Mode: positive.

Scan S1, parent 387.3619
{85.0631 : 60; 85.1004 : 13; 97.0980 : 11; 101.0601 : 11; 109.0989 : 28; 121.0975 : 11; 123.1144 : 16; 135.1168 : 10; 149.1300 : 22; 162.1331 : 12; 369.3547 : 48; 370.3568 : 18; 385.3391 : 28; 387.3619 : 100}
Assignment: Best ion formula, uncertain: C27H47O+. Observed at 7.3 min.

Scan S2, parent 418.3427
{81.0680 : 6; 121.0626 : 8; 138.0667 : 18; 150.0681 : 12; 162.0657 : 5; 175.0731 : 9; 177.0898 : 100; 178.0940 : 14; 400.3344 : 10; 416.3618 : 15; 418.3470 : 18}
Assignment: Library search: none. Candidate ion formulas, none certain: C25H44N3O2+ (55% of fragment height). Observed at 7.3 min.

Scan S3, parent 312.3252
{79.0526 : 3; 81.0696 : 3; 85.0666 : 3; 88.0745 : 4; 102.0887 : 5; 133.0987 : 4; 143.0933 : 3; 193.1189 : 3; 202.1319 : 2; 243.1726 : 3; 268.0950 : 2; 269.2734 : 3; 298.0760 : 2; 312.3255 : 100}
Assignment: Best ion formula, uncertain: C20H42NO+. Observed at 7.4 min.

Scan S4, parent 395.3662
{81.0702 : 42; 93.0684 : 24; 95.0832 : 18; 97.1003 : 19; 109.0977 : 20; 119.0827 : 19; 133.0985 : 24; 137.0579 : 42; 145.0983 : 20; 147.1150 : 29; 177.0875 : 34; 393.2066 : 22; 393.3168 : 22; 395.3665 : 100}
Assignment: Best ion formula, uncertain: C29H47+. Some main peaks are unassigned, so the spectrum may be mixed. Observed at 7.4 min.

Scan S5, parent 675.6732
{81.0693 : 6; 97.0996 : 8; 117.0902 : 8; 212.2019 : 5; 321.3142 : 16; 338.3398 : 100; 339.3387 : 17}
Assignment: Best ion formula, uncertain: C44H87N2O2+. Observed at 7.4 min.
Fragment ions: 81.0693 = C6H9+; 97.0996 = C7H13+; 117.0902 = C6H13O2+; 321.3142 = C22H41O+; 338.3398 = C22H44NO+

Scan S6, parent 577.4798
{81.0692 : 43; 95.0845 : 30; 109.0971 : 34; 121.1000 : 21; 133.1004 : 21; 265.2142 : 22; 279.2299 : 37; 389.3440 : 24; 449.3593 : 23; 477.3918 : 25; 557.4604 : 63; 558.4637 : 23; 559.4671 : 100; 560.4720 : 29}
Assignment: Best ion formula, uncertain: C36H65O5+. Observed at 7.5 min.
Fragment ions: 81.0692 = C6H9+; 95.0845 = C7H11+; 121.1000 = C9H13+; 133.1004 = C10H13+; 265.2142 = C17H29O2+; 279.2299 = C18H31O2+; 449.3593 = C28H49O4+; 477.3918 = C30H53O4+; 559.4671 = C36H63O4+ loss of H2O

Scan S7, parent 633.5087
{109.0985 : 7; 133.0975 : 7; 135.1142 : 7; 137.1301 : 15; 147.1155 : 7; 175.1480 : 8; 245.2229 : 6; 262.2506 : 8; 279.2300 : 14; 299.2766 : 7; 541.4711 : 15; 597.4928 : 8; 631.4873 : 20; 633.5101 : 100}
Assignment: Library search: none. No formula scored well. Low-mass fragments fit 147.1155 C11H15+. Observed at 7.5 min.

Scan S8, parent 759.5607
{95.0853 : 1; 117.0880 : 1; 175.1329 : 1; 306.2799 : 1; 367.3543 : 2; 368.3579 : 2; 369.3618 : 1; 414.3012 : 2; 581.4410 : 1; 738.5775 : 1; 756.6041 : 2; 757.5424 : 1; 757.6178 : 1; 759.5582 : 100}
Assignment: Best ion formula, uncertain: C40H80NaO11+. This ion alone may not settle the call. Observed at 7.6 min.

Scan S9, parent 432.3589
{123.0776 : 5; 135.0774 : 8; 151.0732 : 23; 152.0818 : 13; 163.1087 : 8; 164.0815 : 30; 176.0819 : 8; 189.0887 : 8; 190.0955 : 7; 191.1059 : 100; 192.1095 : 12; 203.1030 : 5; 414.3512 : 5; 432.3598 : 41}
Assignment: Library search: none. Candidate ion formulas, none certain: C24H51NO3P+ (54% of fragment height). Observed at 7.6 min.

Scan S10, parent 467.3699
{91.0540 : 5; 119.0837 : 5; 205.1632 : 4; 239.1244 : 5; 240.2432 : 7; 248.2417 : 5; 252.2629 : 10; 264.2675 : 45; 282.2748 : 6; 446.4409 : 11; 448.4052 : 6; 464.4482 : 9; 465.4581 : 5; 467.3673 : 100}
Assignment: Best ion formula, uncertain: C26H52NaO5+. This ion alone may not settle the call. Observed at 7.6 min.

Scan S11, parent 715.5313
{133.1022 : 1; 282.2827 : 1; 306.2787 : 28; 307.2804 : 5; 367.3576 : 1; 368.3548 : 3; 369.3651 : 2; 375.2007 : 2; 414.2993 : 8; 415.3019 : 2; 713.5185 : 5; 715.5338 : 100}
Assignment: A weak lead: PE-Cer 35:0;O3, C37H77N2O7P, [M+Na]+. This ion alone may not settle the call. Observed at 7.6 min.
Fragment ions: 306.2787 = C20H36NO+; 715.5338 = C37H77N2NaO7P+ precursor

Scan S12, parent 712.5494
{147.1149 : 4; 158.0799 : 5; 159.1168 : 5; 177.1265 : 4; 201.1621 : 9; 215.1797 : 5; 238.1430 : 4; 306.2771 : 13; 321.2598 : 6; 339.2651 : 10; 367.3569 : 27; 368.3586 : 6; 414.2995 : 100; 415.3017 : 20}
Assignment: [M+H]+ of C44H73NO6; a weak lead is CCCCCC=CCC=CCCCCCCCC(=O)OC1CCC2(C)C(CCC3C2CC(O)C2(C)C(C(C)CCC(=O)NCC(=O)O)CCC32)C1 or something close to it. Likely class: Steroids and steroid derivatives. Observed at 7.6 min.
Fragment ions: 147.1149 = C11H15+; 158.0799 = C7H12NO3+; 177.1265 = C12H17O+; 201.1621 = C15H21+; 238.1430 = C13H20NO3+; 306.2771 = C20H36NO+; 321.2598 = C17H37O5+; 339.2651 = C24H35O+; 414.2995 = C26H40NO3+
Chance of each structure for C44H73NO6 [M+H]+: CCCCCC=CCC=CCCCCCCCC(=O)OC1CCC2(C)C(CCC3C2CC(O)C2(C)C(C(C)CCC(=O)NCC(=O)O)CCC32)C1, p=28%; CCCCCC=CCC=CCCCCCCCC(=O)OC1CCC2(C)C(C1)CC(O)C1C2CCC2(C)C(C(C)CCC(=O)NCC(=O)O)CCC12 (in silico), p=6%; not listed, p=66%

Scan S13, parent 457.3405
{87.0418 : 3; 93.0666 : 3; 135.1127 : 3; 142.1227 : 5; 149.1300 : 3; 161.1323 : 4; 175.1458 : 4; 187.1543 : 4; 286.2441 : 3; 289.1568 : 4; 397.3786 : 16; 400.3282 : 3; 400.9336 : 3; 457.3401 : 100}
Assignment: Best ion formula, uncertain: C24H51NaO4P+. This ion alone may not settle the call. Observed at 7.7 min.

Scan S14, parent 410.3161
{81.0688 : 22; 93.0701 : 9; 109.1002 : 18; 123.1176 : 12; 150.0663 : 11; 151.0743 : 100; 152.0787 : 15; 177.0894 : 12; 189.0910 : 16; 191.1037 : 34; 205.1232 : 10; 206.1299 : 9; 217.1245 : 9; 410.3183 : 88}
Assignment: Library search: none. No formula scored well. Low-mass fragments fit 109.1002 C8H13+, 93.0701 C7H9+, 81.0688 C6H9+. Observed at 7.7 min.

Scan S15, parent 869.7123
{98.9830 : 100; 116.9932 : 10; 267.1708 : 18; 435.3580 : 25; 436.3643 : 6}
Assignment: Best ion formula, uncertain: C48H103O8P2+. This ion alone may not settle the call. Observed at 7.7 min.
Fragment ions: 98.9830 = H4O4P+

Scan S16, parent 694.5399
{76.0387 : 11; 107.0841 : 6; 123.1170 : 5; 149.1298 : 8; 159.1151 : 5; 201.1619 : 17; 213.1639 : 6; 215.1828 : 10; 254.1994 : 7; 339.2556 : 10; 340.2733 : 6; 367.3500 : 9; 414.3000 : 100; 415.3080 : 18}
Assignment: Best ion formula, uncertain: C44H72NO5+. This ion alone may not settle the call. Observed at 7.7 min.
Fragment ions: 76.0387 = C2H6NO2+; 107.0841 = C8H11+; 123.1170 = C9H15+; 159.1151 = C12H15+; 201.1619 = C15H21+; 414.3000 = C26H40NO3+

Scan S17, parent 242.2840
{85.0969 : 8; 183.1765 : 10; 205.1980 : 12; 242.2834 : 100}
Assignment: Ion formula C16H36N+; adduct and structure open. Observed at 7.7 min.

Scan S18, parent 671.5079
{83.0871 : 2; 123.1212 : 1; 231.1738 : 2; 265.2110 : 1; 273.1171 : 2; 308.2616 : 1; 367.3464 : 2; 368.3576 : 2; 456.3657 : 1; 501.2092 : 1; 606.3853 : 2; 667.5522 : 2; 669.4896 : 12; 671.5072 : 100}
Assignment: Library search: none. No formula scored well. Observed at 7.8 min.

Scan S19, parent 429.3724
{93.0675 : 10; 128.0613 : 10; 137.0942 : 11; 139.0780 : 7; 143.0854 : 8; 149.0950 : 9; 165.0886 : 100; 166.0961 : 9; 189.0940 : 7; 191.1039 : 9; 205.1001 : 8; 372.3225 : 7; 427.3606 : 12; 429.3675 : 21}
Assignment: Best ion formula, uncertain: C29H49O2+. This scan alone may not settle the call. Observed at 7.8 min.
Fragment ions: 128.0613 = C10H8+•; 137.0942 = C9H13O+; 143.0854 = C11H11+; 149.0950 = C10H13O+; 165.0886 = C10H13O2+; 191.1039 = C12H15O2+; 429.3675 = C29H49O2+ precursor

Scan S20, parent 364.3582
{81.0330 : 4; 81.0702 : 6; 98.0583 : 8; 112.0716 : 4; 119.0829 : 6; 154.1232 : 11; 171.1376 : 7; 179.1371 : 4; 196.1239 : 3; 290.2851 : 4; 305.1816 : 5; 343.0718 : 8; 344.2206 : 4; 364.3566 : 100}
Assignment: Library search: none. No formula scored well. Low-mass fragments fit 81.0702 C6H9+. Observed at 7.8 min.

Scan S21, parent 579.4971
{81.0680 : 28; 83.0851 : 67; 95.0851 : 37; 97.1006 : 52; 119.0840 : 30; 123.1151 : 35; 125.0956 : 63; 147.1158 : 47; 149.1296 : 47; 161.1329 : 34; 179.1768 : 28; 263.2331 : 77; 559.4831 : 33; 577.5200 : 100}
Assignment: Best ion formula, uncertain: C36H67O5+. Observed at 7.8 min.
Fragment ions: 83.0851 = C6H11+; 95.0851 = C7H11+; 97.1006 = C7H13+; 119.0840 = C9H11+; 123.1151 = C9H15+; 125.0956 = C8H13O+; 147.1158 = C11H15+; 263.2331 = C18H31O+

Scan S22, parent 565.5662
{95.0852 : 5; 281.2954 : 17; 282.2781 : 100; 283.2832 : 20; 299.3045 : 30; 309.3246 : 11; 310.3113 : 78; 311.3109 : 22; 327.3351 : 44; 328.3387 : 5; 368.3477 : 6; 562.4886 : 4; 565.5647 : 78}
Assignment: [M+H]+ of C36H72N2O2; probably N-[2-(hexadecanoylamino)ethyl]octadecanamide, CCCCCCCCCCCCCCCCCC(=O)NCCNC(=O)CCCCCCCCCCCCCCC or a near isomer. Observed at 7.8 min.
Fragment ions: 95.0852 = C7H11+; 282.2781 = C18H36NO+; 299.3045 = C18H39N2O+; 309.3246 = C20H41N2+; 327.3351 = C20H43N2O+; 368.3477 = C23H46NO2+; 565.5647 = C36H73N2O2+ precursor
Chance of each structure for C36H72N2O2 [M+H]+: N-[2-(hexadecanoylamino)ethyl]octadecanamide, CCCCCCCCCCCCCCCCCC(=O)NCCNC(=O)CCCCCCCCCCCCCCC, p=71%; not listed, p=29%

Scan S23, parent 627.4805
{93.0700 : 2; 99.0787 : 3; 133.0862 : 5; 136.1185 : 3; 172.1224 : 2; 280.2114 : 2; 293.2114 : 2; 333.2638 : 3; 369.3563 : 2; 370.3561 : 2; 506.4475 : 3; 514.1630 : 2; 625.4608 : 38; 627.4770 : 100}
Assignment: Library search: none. No formula scored well. Low-mass fragments fit 93.0700 C7H9+. Observed at 7.9 min.

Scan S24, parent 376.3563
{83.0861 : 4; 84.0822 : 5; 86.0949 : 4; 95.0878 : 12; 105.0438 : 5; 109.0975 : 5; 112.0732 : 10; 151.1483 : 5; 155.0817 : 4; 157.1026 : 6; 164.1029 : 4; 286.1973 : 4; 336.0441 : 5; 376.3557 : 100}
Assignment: Best ion formula, uncertain: C25H46NO+. Observed at 7.9 min.

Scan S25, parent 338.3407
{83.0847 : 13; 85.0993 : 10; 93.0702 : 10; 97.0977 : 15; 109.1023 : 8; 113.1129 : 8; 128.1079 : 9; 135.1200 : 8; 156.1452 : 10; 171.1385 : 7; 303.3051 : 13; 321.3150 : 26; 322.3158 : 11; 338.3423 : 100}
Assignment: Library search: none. No formula scored well. Low-mass fragments fit 93.0702 C7H9+, 83.0847 C6H11+. Observed at 7.9 min.

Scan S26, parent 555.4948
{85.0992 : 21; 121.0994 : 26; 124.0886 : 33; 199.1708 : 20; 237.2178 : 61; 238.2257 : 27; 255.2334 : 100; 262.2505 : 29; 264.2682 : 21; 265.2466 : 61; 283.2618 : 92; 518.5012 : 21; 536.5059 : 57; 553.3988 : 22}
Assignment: Best ion formula, uncertain: C34H67O5+. Observed at 8.0 min.

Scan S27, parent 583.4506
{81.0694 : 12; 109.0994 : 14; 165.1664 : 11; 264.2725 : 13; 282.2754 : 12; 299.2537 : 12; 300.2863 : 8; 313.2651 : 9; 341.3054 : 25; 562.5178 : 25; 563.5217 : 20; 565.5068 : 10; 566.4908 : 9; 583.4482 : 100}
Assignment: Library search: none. No formula scored well. Low-mass fragments fit 81.0694 C6H9+. Observed at 8.0 min.

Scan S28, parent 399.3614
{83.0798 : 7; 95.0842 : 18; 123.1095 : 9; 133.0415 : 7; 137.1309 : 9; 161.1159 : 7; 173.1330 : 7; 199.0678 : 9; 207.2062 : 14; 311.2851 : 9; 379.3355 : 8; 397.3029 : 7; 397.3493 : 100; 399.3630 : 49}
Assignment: Best ion formula, uncertain: C28H47O+. Observed at 8.0 min.

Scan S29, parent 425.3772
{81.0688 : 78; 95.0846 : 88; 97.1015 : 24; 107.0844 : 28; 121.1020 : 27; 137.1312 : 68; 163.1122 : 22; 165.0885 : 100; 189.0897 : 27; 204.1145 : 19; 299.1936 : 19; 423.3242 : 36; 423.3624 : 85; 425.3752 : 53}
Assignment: Best ion formula, uncertain: C30H49O+. Observed at 8.1 min.

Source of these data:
Organism or sample type: Homo sapiens
Mass spectrometer: maXis
Material: feces (swab extract)
Extract: 90% ethanol
Dataset: AMG 500 09202016
